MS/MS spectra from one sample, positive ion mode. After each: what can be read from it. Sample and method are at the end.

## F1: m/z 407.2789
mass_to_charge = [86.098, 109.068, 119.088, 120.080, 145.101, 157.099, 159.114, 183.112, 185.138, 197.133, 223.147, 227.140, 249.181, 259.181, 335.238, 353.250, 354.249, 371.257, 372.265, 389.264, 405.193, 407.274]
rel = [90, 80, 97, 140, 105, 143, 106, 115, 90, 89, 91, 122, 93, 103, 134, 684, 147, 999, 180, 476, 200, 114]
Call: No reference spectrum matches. No formula scored well. Low-mass fragments fit 145.101 C11H13+, 120.080 C8H10N+. Eluted at 234 s.

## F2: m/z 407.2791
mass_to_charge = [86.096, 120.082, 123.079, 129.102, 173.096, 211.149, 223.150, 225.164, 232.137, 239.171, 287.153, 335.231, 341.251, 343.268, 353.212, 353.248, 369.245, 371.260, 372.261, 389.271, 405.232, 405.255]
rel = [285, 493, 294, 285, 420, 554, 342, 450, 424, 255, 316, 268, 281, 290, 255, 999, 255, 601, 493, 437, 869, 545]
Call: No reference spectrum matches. No formula scored well. Precursor loses 2 H2O to 371.260, 3 H2O to 353.248. Low-mass fragments fit 86.096 C5H12N+. Commonly read as 86.096 (leucine or isoleucine immonium), though other structures fit. Eluted at 229 s.

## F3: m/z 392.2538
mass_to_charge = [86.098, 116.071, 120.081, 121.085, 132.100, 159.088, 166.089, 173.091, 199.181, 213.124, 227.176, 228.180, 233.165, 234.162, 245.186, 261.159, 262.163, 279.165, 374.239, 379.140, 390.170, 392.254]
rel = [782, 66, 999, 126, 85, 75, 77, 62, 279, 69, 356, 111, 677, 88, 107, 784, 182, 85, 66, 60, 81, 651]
annotation = ["", "C5H10NO2+", "C8H10N+", "", "", "", "", "C7H13N2O3+", "C11H23N2O+", "C10H17N2O3+", "C12H23N2O2+", "", "C14H21N2O+", "", "C12H25N2O3+", "C15H21N2O2+", "", "", "", "", "", "C21H34N3O4+ precursor"]
Call: [M+H]+ of C21H33N3O4; a weak lead is Leu-Ile-Phe, CCC(C)C(NC(=O)C(N)CC(C)C)C(=O)NC(Cc1ccccc1)C(=O)O or something close to it. Eluted at 215 s.
Structure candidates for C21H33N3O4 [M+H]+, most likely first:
Leu-Leu-Phe, CC(C)CC(N)C(=O)NC(CC(C)C)C(=O)NC(Cc1ccccc1)C(=O)O: 0.14
Ile-Leu-Phe, CCC(C)C(N)C(=O)NC(CC(C)C)C(=O)NC(Cc1ccccc1)C(=O)O: 0.05
Ile-Ile-Phe, CCC(C)C(N)C(=O)NC(C(=O)NC(Cc1ccccc1)C(=O)O)C(C)CC: 0.04
Leu-Ile-Phe, CCC(C)C(NC(=O)C(N)CC(C)C)C(=O)NC(Cc1ccccc1)C(=O)O: 0.03
something else: 0.74

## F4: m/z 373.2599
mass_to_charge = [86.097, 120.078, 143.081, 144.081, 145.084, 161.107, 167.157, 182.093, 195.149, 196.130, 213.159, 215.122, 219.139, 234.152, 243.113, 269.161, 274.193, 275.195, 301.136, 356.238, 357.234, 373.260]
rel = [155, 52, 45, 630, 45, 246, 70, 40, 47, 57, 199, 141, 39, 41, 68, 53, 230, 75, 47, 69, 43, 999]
annotation = ["C5H12N+", "", "C6H11N2O2+", "C10H10N+", "", "C10H13N2+", "", "C8H12N3O2+", "C11H19N2O+", "", "C11H21N2O2+", "", "", "", "C14H15N2O2+", "", "", "", "", "", "", "C21H33N4O2+ precursor"]
Call: Likely formula C21H32N4O2 ([M+H]+, ion C21H33N4O2+). Likely class: Carboxylic acids and derivatives. Eluted at 223 s.

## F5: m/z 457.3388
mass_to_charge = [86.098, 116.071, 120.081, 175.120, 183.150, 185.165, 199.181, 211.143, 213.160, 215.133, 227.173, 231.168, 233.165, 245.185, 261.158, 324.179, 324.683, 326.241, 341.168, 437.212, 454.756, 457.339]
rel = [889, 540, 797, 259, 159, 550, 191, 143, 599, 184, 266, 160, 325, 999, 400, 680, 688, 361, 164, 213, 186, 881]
annotation = ["", "C5H10NO2+", "C8H10N+", "C6H15N4O2+", "C10H19N2O+", "C10H21N2O+", "C11H23N2O+", "C11H19N2O2+", "C11H21N2O2+", "", "", "", "C14H21N2O+", "C12H25N2O3+", "", "", "", "", "", "", "", "C23H45N4O5+ precursor"]
Call: Tentative composition C23H45N4O5+. Eluted at 223 s.

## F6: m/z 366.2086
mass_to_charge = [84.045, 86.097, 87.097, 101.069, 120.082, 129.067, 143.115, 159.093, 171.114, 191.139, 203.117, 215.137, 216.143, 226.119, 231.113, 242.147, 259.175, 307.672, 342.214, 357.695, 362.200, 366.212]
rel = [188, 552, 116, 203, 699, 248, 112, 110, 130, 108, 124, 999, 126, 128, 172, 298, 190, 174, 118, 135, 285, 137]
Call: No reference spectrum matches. No formula scored well. Low-mass fragments fit 86.097 C5H12N+. Commonly read as 86.097 (leucine or isoleucine immonium), though other structures fit. Eluted at 223 s.

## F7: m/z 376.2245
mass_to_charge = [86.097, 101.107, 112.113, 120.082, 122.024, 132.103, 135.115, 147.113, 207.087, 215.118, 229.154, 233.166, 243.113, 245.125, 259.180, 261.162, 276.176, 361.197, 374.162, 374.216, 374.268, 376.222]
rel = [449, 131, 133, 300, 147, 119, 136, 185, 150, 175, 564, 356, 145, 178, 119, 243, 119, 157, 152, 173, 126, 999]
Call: Tentative composition C20H30N3O4+. This scan alone may not settle the call. Eluted at 220 s.

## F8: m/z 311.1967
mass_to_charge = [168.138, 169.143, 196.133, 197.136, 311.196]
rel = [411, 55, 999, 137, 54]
annotation = ["C10H18NO+", "", "C11H18NO2+", "", "C16H27N2O4+ precursor"]
Call: Likely formula C16H26N2O4 ([M+H]+, ion C16H27N2O4+). This scan alone may not settle the call. Eluted at 220 s.

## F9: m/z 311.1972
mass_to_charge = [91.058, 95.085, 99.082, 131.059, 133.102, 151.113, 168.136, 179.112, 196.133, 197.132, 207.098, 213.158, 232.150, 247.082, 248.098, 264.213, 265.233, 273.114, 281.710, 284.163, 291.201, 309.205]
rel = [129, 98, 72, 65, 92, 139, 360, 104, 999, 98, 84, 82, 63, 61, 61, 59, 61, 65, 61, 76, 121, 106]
annotation = ["", "C7H11+", "", "", "C10H13+", "C10H15O+", "", "", "C11H18NO2+", "C15H17+", "", "", "", "", "", "", "", "", "", "", "", ""]
Call: Likely formula C16H26N2O4 ([M+H]+, ion C16H27N2O4+). This scan alone may not settle the call. Eluted at 222 s.

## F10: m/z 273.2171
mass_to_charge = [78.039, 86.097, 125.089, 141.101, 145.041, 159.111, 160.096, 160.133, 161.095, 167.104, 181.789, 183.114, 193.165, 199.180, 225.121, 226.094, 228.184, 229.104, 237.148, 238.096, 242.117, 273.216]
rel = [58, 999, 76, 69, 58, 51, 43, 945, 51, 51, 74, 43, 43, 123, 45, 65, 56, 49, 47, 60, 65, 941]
annotation = ["", "C5H12N+", "", "", "", "", "C7H14NO3+", "C8H18NO2+", "", "", "", "", "", "C11H23N2O+ (loss of C3H6O2)", "", "", "", "", "", "", "", "C14H29N2O3+ precursor"]
Call: Tentative composition C14H29N2O3+. Eluted at 221 s.

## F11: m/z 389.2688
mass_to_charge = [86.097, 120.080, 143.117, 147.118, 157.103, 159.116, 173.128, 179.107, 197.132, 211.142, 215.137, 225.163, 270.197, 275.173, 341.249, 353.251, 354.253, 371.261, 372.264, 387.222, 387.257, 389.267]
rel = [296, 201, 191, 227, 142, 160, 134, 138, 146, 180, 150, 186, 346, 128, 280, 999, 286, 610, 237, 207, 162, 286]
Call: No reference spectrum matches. No formula scored well. Low-mass fragments fit 159.116 C12H15+, 120.080 C8H10N+, 86.097 C5H12N+. Commonly read as 120.080 (phenylalanine immonium), 86.097 (leucine or isoleucine immonium), though other structures fit. Eluted at 227 s.

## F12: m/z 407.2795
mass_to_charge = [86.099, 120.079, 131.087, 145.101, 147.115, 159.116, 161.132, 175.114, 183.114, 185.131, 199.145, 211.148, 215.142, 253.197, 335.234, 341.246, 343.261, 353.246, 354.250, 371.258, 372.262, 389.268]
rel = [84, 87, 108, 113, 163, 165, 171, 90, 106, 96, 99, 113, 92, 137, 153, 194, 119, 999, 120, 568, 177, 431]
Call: The ion is C24H39O5+. Eluted at 226 s.

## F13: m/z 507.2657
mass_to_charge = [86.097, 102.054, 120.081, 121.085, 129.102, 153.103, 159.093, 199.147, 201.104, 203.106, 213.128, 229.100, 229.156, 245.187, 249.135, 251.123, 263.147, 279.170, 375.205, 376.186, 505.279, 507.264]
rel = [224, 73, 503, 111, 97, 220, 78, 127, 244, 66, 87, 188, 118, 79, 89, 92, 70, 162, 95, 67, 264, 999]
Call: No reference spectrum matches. No formula scored well. Low-mass fragments fit 153.103 C8H13N2O+, 129.102 C6H13N2O+, 120.081 C8H10N+, 102.054 C4H8NO2+, 86.097 C5H12N+. Commonly read as 120.081 (phenylalanine immonium), 86.097 (leucine or isoleucine immonium), though other structures fit. Eluted at 217 s.

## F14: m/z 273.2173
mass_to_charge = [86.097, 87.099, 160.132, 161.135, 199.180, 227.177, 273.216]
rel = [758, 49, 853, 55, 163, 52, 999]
annotation = ["C5H12N+", "", "", "", "C11H23N2O+ (loss of C3H6O2)", "", "C14H29N2O3+ precursor"]
Call: Likely formula C14H28N2O3 ([M+H]+, ion C14H29N2O3+). This scan alone may not settle the call. Eluted at 219 s.

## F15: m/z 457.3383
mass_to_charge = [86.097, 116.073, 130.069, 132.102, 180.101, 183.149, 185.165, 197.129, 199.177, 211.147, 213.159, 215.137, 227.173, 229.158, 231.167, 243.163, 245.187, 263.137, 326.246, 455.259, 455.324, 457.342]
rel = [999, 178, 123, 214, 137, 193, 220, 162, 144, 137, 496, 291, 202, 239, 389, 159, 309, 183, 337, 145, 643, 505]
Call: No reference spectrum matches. No formula scored well. Low-mass fragments fit 132.102 C6H14NO2+, 86.097 C5H12N+. Commonly read as 86.097 (leucine or isoleucine immonium), though other structures fit. Eluted at 218 s.

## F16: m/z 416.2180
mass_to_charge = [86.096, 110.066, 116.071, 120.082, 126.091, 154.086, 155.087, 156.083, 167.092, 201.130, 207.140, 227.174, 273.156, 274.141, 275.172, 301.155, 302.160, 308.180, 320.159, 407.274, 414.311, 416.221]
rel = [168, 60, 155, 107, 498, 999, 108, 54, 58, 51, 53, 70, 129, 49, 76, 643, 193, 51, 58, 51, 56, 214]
annotation = ["C5H12N+", "", "C5H10NO2+", "", "C7H12NO+", "C8H12NO2+", "", "", "C6H15O5+", "", "", "", "", "C11H20N3O5+", "", "C17H21N2O3+", "", "", "C16H22N3O4+ (loss of C6H8O)", "", "", "C22H30N3O5+ precursor"]
Call: Tentative composition C22H30N3O5+. Eluted at 227 s.

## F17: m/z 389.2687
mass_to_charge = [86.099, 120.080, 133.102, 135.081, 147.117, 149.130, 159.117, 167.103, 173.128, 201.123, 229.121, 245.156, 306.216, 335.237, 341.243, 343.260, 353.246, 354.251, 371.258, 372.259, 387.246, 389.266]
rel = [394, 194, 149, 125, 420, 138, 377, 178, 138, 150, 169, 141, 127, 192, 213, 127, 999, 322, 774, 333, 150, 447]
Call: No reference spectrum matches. No formula scored well. Precursor loses H2O to 371.258, 3 H2O to 335.237. Low-mass fragments fit 159.117 C12H15+, 147.117 C11H15+, 135.081 C9H11O+, 133.102 C10H13+, 120.080 C8H10N+. Commonly read as 120.080 (phenylalanine immonium), though other structures fit. Eluted at 226 s.

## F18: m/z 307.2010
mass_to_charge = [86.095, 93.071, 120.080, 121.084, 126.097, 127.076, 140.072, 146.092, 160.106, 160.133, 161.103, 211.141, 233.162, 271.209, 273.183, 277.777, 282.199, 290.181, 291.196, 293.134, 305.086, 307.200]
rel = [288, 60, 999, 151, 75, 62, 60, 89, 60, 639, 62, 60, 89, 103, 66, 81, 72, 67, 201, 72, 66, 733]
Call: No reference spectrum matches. No formula scored well. Low-mass fragments fit 127.076 C7H11O2+, 120.080 C8H10N+. Commonly read as 120.080 (phenylalanine immonium), though other structures fit. Eluted at 235 s.

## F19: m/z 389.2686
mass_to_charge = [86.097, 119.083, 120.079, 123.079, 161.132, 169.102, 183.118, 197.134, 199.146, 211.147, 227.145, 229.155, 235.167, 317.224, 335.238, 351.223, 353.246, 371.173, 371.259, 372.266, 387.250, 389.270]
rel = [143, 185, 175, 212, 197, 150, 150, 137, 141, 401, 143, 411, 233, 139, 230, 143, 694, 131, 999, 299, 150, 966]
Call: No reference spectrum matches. No formula scored well. Precursor loses H2O to 371.259, 3 H2O to 335.238. Low-mass fragments fit 169.102 C13H13+, 86.097 C5H12N+. Eluted at 234 s.

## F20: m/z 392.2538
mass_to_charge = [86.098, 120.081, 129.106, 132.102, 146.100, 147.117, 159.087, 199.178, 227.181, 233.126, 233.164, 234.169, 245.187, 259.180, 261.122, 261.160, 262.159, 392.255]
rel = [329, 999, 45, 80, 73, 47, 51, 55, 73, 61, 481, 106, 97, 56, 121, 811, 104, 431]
annotation = ["", "C8H10N+", "", "C6H14NO2+", "", "C11H15+", "", "", "", "", "C14H21N2O+", "", "C12H25N2O3+", "C16H23N2O+", "C14H17N2O3+", "C15H21N2O2+", "C19H20N+", "C21H34N3O4+ precursor"]
Call: [M+H]+ of C21H33N3O4; a weak lead is Phe-Leu-Leu, CC(C)CC(NC(=O)C(CC(C)C)NC(=O)C(N)Cc1ccccc1)C(=O)O or something close to it. Likely class: Polypeptides. Eluted at 217 s.
Structure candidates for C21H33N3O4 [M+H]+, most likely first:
Phe-Leu-Leu, CC(C)CC(NC(=O)C(CC(C)C)NC(=O)C(N)Cc1ccccc1)C(=O)O: 0.09
Phe-Ile-Leu, CCC(C)C(NC(=O)C(N)Cc1ccccc1)C(=O)NC(CC(C)C)C(=O)O: 0.03
something else: 0.88

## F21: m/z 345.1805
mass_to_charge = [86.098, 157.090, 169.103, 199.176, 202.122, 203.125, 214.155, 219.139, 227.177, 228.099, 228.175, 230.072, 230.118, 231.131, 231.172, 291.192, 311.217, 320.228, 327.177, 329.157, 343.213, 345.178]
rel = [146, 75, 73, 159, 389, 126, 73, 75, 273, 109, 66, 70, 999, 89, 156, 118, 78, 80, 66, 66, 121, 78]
annotation = ["", "", "", "", "C13H16NO+", "", "", "C14H19O2+", "", "", "C16H22N+", "", "C14H16NO2+", "", "", "", "", "", "", "", "", "C19H25N2O4+ precursor"]
Call: Likely formula C19H24N2O4 ([M+H]+, ion C19H25N2O4+). Eluted at 235 s.

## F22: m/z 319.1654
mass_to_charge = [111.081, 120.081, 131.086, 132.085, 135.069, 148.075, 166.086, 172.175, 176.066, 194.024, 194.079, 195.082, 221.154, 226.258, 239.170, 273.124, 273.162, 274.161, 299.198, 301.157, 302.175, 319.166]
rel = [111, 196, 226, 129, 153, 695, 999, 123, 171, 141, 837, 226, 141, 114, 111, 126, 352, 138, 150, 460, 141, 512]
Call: Likely formula C17H22N2O4 ([M+H]+, ion C17H23N2O4+). Eluted at 230 s.

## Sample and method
Sample origin: Mus musculus
MS platform: maXis
Preparation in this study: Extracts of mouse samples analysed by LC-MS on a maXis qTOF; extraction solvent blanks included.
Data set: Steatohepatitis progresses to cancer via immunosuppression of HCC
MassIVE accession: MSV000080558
